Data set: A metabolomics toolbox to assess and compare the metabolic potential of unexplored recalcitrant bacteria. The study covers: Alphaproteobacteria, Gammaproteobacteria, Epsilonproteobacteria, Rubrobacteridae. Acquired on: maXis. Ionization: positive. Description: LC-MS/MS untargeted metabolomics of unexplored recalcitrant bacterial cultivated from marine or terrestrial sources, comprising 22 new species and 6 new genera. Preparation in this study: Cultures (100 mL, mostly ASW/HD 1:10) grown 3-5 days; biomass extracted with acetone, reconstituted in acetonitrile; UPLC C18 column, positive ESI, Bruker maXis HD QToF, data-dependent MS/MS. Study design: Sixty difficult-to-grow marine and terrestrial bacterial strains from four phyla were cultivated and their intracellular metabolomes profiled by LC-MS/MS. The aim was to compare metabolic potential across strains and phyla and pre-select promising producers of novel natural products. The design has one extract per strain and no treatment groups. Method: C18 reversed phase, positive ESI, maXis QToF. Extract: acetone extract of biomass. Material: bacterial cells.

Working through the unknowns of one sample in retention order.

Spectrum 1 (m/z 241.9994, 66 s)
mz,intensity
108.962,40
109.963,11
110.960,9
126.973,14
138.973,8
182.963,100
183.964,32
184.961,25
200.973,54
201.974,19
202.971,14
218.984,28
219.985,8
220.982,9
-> Reads as inorganic or metal-containing ion. Estimated probability 0.80.

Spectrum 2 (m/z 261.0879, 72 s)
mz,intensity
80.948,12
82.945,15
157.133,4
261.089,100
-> Composition C8H18N2NaO4S+; not identified further. This ion alone may not settle the call.

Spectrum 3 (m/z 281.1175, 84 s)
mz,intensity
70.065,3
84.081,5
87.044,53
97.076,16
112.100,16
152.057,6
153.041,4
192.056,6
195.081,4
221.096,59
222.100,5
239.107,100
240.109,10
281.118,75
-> [M+H]+ of C10H20N2O5S, probably 2-[4-(2-acetyloxyethyl)piperazin-1-yl]ethanesulfonic acid, CC(=O)OCCN1CCN(CCS(=O)(=O)O)CC1. Estimated probability 0.73.
Annotated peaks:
- 84.081: C5H10N+
- 87.044: C4H7O2+ from *CCOC(C)=O
- 97.076: C5H9N2+
- 195.081: C6H15N2O3S+ from *N1CCN(CCS(=O)(=O)O)CC1
- 221.096: C8H17N2O3S+ from *CCN1CCN(CCS(=O)(=O)O)CC1
- 239.107: C8H19N2O4S+ (loss of C2H2O)
- 281.118: precursor
Possible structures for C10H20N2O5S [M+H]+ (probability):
- 2-[4-(2-acetyloxyethyl)piperazin-1-yl]ethanesulfonic acid, CC(=O)OCCN1CCN(CCS(=O)(=O)O)CC1, p=0.73
- other, p=0.27

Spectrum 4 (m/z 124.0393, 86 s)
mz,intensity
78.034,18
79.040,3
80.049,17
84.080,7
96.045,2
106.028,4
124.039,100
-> [M+H]+ of C6H5NO2, probably nicotinic acid, O=C(O)c1cccnc1. Class: Pyridines and derivatives. Estimated probability 0.87.
Annotated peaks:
- 78.034: C5H4N+ (loss of CH2O2)
- 80.049: C5H6N+ (loss of CO2)
- 96.045: C5H6NO+ (loss of CO)
- 106.028: C6H4NO+ (loss of H2O)
- 124.039: precursor
Possible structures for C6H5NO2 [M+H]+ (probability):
- nicotinic acid, O=C(O)c1cccnc1, p=0.87
- other, p=0.13

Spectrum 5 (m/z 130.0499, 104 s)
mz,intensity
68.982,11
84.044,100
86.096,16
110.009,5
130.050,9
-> Ion C5H8NO3+, likely [M+H]+ of C5H7NO3; structure open. Estimated probability 0.84.
Annotated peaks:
- 84.044: C4H6NO+ (loss of CH2O2)
- 130.050: precursor
Possible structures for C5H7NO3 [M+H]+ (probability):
- Pyroglutamic acid, O=C1CCC(C(=O)O)N1, p=0.27
- other, p=0.73

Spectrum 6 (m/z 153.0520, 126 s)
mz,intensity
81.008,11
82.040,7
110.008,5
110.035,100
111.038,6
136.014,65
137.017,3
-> Ion formula probably C6H10NaO3+. This ion alone may not settle the call.

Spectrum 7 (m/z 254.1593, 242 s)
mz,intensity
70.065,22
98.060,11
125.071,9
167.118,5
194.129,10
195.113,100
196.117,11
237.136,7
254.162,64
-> [M+H]+ of C11H19N5O2; a weak lead is Verpacamide A, NC(N)=NCCCC1NC(=O)C2CCCN2C1=O or something close to it. Class: Carboxylic acids and derivatives. Estimated probability 0.67.
Annotated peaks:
- 70.065: C4H8N+
- 98.060: C5H8NO+
- 125.071: C6H9N2O+
- 167.118: C9H15N2O+ (loss of C2H5N3O)
- 194.129: C10H16N3O+ (loss of CH4N2O)
- 195.113: C10H15N2O2+ (loss of CH5N3)
- 237.136: C11H17N4O2+ (loss of NH3)
- 254.162: precursor
Possible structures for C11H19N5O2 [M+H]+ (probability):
- Verpacamide A, NC(N)=NCCCC1NC(=O)C2CCCN2C1=O, p=0.67
- other, p=0.33

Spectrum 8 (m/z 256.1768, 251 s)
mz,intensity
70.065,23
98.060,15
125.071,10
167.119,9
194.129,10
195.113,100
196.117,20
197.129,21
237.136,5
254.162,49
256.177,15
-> Ion formula probably C11H22N5O2+. Estimated probability 0.67.
Annotated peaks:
- 70.065: C4H8N+
- 98.060: C5H8NO+
- 125.071: C6H9N2O+
- 167.119: C9H15N2O+ (loss of C2H7N3O)
- 194.129: C10H16N3O+ (loss of CH6N2O)
- 195.113: C10H15N2O2+ (loss of CH7N3)
- 197.129: C10H17N2O2+ (loss of CH5N3)
- 256.177: precursor
Possible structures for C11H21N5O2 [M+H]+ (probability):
- CC(C)C1NC(=O)C(CCCNC(=N)N)NC1=O (in silico), p=0.16
- other, p=0.84

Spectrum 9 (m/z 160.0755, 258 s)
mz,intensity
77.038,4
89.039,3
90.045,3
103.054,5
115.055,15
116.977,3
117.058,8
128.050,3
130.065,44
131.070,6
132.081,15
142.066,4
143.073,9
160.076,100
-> [M+H]+ of C10H9NO; best candidate, uncertain: quinolin-4-ylmethanol, OCc1ccnc2ccccc12. Estimated probability 0.60.
Annotated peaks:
- 77.038: C6H5+ (loss of C4H5NO)
- 89.039: C7H5+ (loss of C3H5NO)
- 103.054: C8H7+ (loss of C2H3NO)
- 115.055: C9H7+ (loss of CH3NO)
- 117.058: C8H7N+•
- 128.050: C9H6N+ (loss of CH4O)
- 130.065: C9H8N+ (loss of CH2O)
- 132.081: C9H10N+ (loss of CO)
- 142.066: C10H8N+ (loss of H2O)
- 143.073: C10H9N+•
- 160.076: precursor
Possible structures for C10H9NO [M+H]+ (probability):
- quinolin-4-ylmethanol, OCc1ccnc2ccccc12, p=0.60
- other, p=0.40

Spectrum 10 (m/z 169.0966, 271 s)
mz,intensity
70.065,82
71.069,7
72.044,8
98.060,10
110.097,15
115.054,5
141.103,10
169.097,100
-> [M+H]+ of C8H12N2O2; best candidate, uncertain: Cyclo(-Ala-Pro), CC1N=C(O)C2CCCN2C1=O. Estimated probability 0.69.
Annotated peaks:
- 70.065: C4H8N+ (loss of C4H5NO2)
- 72.044: C3H6NO+ (loss of C5H7NO)
- 98.060: C5H8NO+ (loss of C3H5NO)
- 110.097: C7H12N+ (loss of CHNO2)
- 141.103: C7H13N2O+ (loss of CO)
- 169.097: precursor
Possible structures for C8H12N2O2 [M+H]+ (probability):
- Cyclo(-Ala-Pro), CC1N=C(O)C2CCCN2C1=O, p=0.69
- other, p=0.31

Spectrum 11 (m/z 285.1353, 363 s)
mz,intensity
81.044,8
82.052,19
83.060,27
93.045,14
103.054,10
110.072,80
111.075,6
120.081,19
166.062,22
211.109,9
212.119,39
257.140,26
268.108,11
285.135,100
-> [M+H]+ of C15H16N4O2; probably CYCLO(-HIS-PHE), O=C1NC(Cc2cnc[nH]2)C(=O)NC1Cc1ccccc1 or a near isomer. Estimated probability 0.70.
Annotated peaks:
- 81.044: C4H5N2+
- 83.060: C4H7N2+
- 93.045: C5H5N2+
- 103.054: C8H7+
- 110.072: C5H8N3+
- 120.081: C8H10N+
- 166.062: C7H8N3O2+
- 212.119: C13H14N3+ (loss of C2H3NO2)
- 257.140: C14H17N4O+ (loss of CO)
- 268.108: C15H14N3O2+ (loss of NH3)
- 285.135: precursor
Possible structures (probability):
- CYCLO(-HIS-PHE), O=C1NC(Cc2cnc[nH]2)C(=O)NC1Cc1ccccc1 as [M+H]+, p=0.70
- Phe-his, NC(Cc1ccccc1)C(=O)NC(Cc1cnc[nH]1)C(=O)O as [M+H-H2O]+, p=0.09
- other, p=0.21

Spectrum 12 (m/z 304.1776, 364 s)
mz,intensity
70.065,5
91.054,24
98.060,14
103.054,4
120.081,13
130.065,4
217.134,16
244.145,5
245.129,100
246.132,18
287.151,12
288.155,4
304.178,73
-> [M+H]+ of C15H21N5O2; probably N=C(N)NCCCC1NC(=O)C(Cc2ccccc2)NC1=O or a near isomer. Estimated probability 0.74.
Annotated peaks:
- 70.065: C4H8N+
- 91.054: C7H7+
- 98.060: C5H8NO+
- 120.081: C8H10N+
- 217.134: C13H17N2O+ (loss of C2H5N3O)
- 244.145: C14H18N3O+ (loss of CH4N2O)
- 245.129: C14H17N2O2+ (loss of CH5N3)
- 287.151: C15H19N4O2+ (loss of NH3)
- 304.178: precursor
Possible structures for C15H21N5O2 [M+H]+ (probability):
- N=C(N)NCCCC1NC(=O)C(Cc2ccccc2)NC1=O, p=0.74
- other, p=0.26

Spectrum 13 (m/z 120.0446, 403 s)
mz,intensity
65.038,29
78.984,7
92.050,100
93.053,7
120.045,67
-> [M+H-H2O]+ of C7H7NO2; best candidate, uncertain: 2-Aminobenzoic acid, Nc1ccccc1C(=O)O. Estimated probability 0.60.
Annotated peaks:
- 65.038: C5H5+ (loss of C2HNO)
- 92.050: C6H6N+ (loss of CO)
- 120.045: precursor
Possible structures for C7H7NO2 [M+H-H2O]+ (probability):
- 2-Aminobenzoic acid, Nc1ccccc1C(=O)O, p=0.60
- other, p=0.40

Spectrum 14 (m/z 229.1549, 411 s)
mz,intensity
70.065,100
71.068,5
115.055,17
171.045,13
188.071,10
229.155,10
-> [M+H]+ of C11H20N2O3; a weak lead is Pro-ile, CCC(C)C(NC(=O)C1CCCN1)C(=O)O or something close to it. Estimated probability 0.53.
Annotated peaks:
- 70.065: C4H8N+
- 115.055: C9H7+
- 229.155: precursor
Possible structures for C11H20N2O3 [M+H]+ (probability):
- Pro-ile, CCC(C)C(NC(=O)C1CCCN1)C(=O)O, p=0.35
- other, p=0.65

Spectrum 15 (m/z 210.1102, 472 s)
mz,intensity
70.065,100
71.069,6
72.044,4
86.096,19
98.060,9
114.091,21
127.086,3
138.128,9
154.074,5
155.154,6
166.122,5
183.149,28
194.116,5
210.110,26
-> Small ions: 138.128 C9H16N+, 86.096 C5H12N+, 70.065 C4H8N+. Formula: undetermined. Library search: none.

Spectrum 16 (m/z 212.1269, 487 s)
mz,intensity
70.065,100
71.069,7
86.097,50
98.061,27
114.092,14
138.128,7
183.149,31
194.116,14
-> Ion formula probably C11H18NO3+. Estimated probability 0.72.
Annotated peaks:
- 70.065: C4H8N+
- 86.097: C5H12N+
- 98.061: C5H8NO+
- 114.092: C6H12NO+ (loss of C5H6O2)
- 138.128: C9H16N+ (loss of C2H2O3)

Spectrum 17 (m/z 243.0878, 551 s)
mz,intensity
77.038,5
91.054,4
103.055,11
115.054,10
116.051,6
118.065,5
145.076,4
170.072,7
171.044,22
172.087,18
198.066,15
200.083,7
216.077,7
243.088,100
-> [M+H]+ of C12H10N4O2; best candidate, uncertain: lumichrome, Cc1cc2nc3[nH]c(=O)[nH]c(=O)c3nc2cc1C. Class: Pteridines and derivatives. Estimated probability 0.68.
Annotated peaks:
- 77.038: C6H5+
- 91.054: C7H7+
- 103.055: C8H7+
- 115.054: C9H7+
- 118.065: C8H8N+
- 145.076: C9H9N2+ (loss of C3H2N2O2)
- 170.072: C10H8N3+ (loss of C2H3NO2)
- 172.087: C10H10N3+ (loss of C2HNO2)
- 198.066: C11H8N3O+ (loss of CH3NO)
- 200.083: C11H10N3O+ (loss of HNCO)
- 216.077: C11H10N3O2+ (loss of HCN)
- 243.088: precursor
Possible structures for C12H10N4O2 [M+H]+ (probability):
- lumichrome, Cc1cc2nc3[nH]c(=O)[nH]c(=O)c3nc2cc1C, p=0.68
- Cc1cc2nc3[nH]c(=O)c(=O)[nH]c3nc2cc1C, p=0.08
- 8,9-dimethyl-1H-pyrimido[5,4-c]cinnoline-2,4-dione, Cc1cc2nnc3c(=O)[nH]c(=O)[nH]c3c2cc1C, p=0.06
- 6,9-dimethyl-1H-benzo[g]pteridine-2,4-dione, Cc1ccc(C)c2nc3c(=O)[nH]c(=O)[nH]c3nc12, p=0.03
- other, p=0.15

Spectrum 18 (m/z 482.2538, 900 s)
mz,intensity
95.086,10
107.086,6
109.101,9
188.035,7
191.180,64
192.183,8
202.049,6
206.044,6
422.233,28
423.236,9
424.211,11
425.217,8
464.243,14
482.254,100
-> Precursor loses H2O to 464.243, C2H4O2 to 422.233. Small ions: 109.101 C8H13+, 107.086 C8H11+, 95.086 C7H11+. Formula candidates: C21H41NO9P+ (91% of fragment height). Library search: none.

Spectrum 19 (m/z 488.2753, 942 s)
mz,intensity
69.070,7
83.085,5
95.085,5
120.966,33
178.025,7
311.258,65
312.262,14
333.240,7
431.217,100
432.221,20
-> Small ions: 95.085 C7H11+, 83.085 C6H11+, 69.070 C5H9+. Formula: undetermined. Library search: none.

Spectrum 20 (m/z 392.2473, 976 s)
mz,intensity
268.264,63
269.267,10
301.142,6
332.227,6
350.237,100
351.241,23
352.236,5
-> Precursor loses C2H2O to 350.237. Formula candidates: C19H38NO5S+ (62% of fragment height). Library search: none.

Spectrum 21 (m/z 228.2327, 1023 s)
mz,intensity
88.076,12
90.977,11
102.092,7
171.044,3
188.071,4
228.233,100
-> Ion C14H30NO+, likely [M+H]+ of C14H29NO; structure open.

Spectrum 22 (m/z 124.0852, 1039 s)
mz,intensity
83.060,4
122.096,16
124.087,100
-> Ion C6H10N3+, likely [M+H]+ of C6H9N3; structure open.

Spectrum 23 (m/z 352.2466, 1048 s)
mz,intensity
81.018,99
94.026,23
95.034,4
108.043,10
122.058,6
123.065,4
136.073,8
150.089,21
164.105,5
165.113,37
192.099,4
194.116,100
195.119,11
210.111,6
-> Ion C18H35NNaO4+, likely [M+Na]+ of C18H35NO4; structure open. Estimated probability 0.77.
Annotated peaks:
- 81.018: CH5O4+
- 94.026: C3H5NNaO+
- 108.043: C4H7NNaO+
- 122.058: C5H9NNaO+
- 136.073: C6H11NNaO+
- 150.089: C7H13NNaO+
- 164.105: C8H15NNaO+
- 165.113: C7H17O4+
- 192.099: C9H15NNaO2+
- 194.116: C9H17NNaO2+
- 210.111: C9H17NNaO3+
Possible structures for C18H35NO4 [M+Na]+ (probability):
- CCCCCCCCC1OOC(CCCCCCCC(N)=O)O1 (in silico), p=0.19
- other, p=0.81

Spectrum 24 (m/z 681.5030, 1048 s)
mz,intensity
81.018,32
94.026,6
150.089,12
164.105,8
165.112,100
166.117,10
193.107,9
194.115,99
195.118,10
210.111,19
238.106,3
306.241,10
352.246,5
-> Ion C36H70N2NaO8+, likely [2M+Na]+ of C18H35NO4; structure open. This ion alone may not settle the call. Estimated probability 0.72.
Annotated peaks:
- 81.018: CH5O4+
- 94.026: C3H5NNaO+
- 150.089: C7H13NNaO+
- 164.105: C8H15NNaO+
- 165.112: C7H17O4+
- 193.107: C8H17O5+
- 194.115: C9H17NNaO2+
- 210.111: C9H17NNaO3+

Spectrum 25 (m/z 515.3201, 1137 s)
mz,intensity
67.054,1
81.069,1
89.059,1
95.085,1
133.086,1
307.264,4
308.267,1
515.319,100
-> Small ions: 133.086 C6H13O3+, 95.085 C7H11+, 89.059 C4H9O2+, 81.069 C6H9+, 67.054 C5H7+. Formula candidates: C25H48NaO9+ (100% of fragment height). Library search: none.

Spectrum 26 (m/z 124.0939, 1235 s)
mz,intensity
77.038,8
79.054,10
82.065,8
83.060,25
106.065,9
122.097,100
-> Formula: undetermined. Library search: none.

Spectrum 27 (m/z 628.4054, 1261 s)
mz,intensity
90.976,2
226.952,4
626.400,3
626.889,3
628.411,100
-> Ion formula probably C30H62NO10S+. A better scan would help confirm this.

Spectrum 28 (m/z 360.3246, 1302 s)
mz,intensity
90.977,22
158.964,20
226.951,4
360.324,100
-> Composition C22H43NNaO+; not identified further. This ion alone may not settle the call.

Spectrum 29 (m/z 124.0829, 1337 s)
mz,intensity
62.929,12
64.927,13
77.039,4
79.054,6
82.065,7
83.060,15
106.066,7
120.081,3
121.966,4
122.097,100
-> Formula: undetermined. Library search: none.
